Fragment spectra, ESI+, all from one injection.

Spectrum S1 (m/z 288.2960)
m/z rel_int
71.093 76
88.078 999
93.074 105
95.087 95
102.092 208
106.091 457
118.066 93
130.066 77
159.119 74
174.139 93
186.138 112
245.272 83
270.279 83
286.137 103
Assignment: Formula: undetermined. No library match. Eluted at 14.0 min.

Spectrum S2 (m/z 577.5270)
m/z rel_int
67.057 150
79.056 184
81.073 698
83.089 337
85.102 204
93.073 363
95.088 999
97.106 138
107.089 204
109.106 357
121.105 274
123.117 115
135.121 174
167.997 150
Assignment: Ion formula probably C37H69O4+. This spectrum alone may not be enough to confirm it. Much of the strong signal is not assigned to this ion. Eluted at 14.0 min.

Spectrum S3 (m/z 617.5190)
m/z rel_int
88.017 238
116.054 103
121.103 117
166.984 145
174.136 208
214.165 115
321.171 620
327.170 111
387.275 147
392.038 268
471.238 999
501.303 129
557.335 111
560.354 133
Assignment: Ion formula probably C39H69O5+. Eluted at 14.0 min.

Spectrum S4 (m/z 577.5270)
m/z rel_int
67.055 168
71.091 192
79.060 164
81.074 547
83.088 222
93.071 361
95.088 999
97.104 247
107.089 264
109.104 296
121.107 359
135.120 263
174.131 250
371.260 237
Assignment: Low-mass fragments fit 93.071 C7H9+, 67.055 C5H7+. Formula: undetermined. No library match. Eluted at 14.0 min.

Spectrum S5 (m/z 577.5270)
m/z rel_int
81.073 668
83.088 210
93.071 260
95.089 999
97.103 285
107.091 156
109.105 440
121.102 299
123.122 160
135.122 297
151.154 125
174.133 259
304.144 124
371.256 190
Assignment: Low-mass fragments fit 121.102 C9H13+, 93.071 C7H9+. Formula: undetermined. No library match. Eluted at 14.1 min.

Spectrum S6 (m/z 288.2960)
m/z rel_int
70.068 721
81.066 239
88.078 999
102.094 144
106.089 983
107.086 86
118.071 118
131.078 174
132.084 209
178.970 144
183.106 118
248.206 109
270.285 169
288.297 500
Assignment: Mass differences fit H2O to 270.285. Formula: undetermined. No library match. Eluted at 14.1 min.

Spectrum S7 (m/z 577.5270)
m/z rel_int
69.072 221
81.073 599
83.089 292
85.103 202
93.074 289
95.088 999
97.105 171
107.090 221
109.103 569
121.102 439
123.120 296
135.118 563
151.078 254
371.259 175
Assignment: Low-mass fragments fit 135.118 C10H15+, 121.102 C9H13+, 85.103 C6H13+. Formula: undetermined. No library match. Eluted at 14.1 min.

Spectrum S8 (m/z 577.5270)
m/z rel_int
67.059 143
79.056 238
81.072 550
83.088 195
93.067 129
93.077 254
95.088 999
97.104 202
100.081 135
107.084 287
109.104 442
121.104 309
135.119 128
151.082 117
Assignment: Formula: undetermined. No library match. Eluted at 14.1 min.

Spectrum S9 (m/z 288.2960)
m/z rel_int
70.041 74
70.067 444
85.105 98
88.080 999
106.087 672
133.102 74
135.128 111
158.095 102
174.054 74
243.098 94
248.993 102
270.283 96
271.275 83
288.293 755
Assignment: Formula: undetermined. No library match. Eluted at 14.1 min.

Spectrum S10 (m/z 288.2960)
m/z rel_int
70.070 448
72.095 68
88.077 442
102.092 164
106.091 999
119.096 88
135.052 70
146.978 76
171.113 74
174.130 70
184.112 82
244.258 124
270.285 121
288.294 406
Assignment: Mass differences fit H2O to 270.285. Formula: undetermined. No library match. Eluted at 14.2 min.

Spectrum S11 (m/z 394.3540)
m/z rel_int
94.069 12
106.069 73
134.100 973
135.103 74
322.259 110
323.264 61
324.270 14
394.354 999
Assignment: Tentative formulas, best first: C25H48NS+ (score 0.19, explains 68%). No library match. Eluted at 14.2 min.

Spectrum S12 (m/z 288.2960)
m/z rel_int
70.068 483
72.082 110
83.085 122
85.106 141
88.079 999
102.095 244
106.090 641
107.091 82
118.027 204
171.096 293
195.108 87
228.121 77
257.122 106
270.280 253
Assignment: Low-mass fragments fit 83.085 C6H11+. Formula: undetermined. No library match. Eluted at 14.3 min.

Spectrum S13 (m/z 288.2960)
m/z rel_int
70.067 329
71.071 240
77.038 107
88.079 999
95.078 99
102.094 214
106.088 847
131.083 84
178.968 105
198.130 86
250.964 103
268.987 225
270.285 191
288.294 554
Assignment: Mass differences fit H2O to 270.285. Formula: undetermined. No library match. Eluted at 14.4 min.

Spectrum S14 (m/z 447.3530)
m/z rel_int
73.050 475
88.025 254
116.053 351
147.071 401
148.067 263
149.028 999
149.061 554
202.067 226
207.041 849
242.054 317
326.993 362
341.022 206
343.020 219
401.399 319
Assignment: Formula: undetermined. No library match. Eluted at 14.5 min.

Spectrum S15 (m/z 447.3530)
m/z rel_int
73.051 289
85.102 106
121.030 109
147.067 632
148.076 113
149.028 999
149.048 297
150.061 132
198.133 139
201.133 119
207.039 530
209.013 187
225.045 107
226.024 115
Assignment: Low-mass fragments fit 85.102 C6H13+. Formula: undetermined. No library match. Eluted at 14.5 min.

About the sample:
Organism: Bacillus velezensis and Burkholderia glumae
Mass spectrometer: Xevo G2 Q-Tof
Preparation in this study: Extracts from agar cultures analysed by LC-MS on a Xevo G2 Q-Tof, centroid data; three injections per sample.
Study design: Bacillus velezensis was grown alone and in co-culture with the pathogens Burkholderia glumae, Gaeumannomyces graminis and Rhizoctonia solani on LB or PDA. Extracts from monocultures, co-culture zones and interaction zones were compared with medium blanks to study metabolites produced during antagonism.
Run details: treatment: co-culture with B. glumae; setting: co-culture zone, B. velezensis side
Title: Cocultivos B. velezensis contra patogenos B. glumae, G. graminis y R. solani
Keywords: coculture
Repository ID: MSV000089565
